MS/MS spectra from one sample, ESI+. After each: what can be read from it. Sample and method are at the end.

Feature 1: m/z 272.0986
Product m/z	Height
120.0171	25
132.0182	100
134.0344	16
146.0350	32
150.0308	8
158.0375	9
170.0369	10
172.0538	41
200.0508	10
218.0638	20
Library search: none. No confident formula. Retention 135 s.

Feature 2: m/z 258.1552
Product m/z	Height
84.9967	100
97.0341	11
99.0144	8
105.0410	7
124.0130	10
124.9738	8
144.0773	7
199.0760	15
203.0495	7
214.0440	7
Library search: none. No confident formula. Retention 144 s.

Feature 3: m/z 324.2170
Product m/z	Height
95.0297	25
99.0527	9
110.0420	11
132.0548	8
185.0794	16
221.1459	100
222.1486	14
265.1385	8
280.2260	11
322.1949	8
Ion formula probably C18H30NO4+. A better scan would help confirm this. Much of the strong signal is not assigned to this ion. Retention 143 s.

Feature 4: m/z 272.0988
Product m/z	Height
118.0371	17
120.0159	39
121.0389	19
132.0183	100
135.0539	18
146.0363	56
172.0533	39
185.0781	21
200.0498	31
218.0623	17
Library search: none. No confident formula. Retention 136 s.

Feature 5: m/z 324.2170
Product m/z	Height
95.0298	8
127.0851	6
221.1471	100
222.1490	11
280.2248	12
Ion formula probably C18H30NO4+. A better scan would help confirm this. Much of the strong signal is not assigned to this ion. Retention 139 s.

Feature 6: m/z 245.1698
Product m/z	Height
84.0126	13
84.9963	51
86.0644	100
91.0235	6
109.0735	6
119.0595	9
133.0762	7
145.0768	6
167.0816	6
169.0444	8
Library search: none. No confident formula. Retention 137 s.

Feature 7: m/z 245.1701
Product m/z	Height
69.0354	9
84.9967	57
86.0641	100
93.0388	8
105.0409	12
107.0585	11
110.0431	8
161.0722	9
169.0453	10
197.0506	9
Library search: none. No confident formula. Retention 139 s.

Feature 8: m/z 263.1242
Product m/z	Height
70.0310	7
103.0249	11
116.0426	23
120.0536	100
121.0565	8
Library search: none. Tentative formulas, best first: C10H19N2O6+, score 0.09. Retention 139 s.

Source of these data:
Species: Clitocybe Gray Group
MS platform: impact HD
Study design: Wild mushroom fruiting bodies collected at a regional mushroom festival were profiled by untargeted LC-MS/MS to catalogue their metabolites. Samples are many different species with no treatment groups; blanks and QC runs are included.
Run details: material: mushroom fruiting body tissue; setting: wild collected, mushroom festival, rural; extract: methanol
Study: Mount Pisgah Mushrooms 2019 Samples
Tags: Mushrooms, Mount Pisgah
